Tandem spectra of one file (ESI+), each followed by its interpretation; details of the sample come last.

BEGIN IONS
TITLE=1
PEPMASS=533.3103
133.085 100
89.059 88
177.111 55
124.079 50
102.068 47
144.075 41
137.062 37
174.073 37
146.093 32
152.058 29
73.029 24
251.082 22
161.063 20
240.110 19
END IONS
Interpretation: Fragments with one fitting formula: 89.059 C4H9O2+. No confident formula. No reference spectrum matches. tR 295 s.

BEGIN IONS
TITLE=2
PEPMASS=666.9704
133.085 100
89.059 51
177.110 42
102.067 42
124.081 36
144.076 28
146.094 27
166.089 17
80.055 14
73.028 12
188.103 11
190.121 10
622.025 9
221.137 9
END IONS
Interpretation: Fragments with one fitting formula: 89.059 C4H9O2+, 73.028 C3H5O2+. No confident formula. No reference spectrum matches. tR 299 s.

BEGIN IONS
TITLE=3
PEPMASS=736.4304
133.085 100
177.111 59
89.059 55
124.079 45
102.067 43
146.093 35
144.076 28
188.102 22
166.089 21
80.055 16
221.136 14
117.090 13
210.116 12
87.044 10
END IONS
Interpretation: Fragments with one fitting formula: 89.059 C4H9O2+, 87.044 C4H7O2+. No confident formula. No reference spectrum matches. tR 297 s.

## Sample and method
Sample origin: Homo sapiens
Mass spectrometer: impact
Material: intestinal biopsy
Clinical group: inflammatory bowel disease
Tags: IBD, Biopsy, GNPS, metabolomics
MassIVE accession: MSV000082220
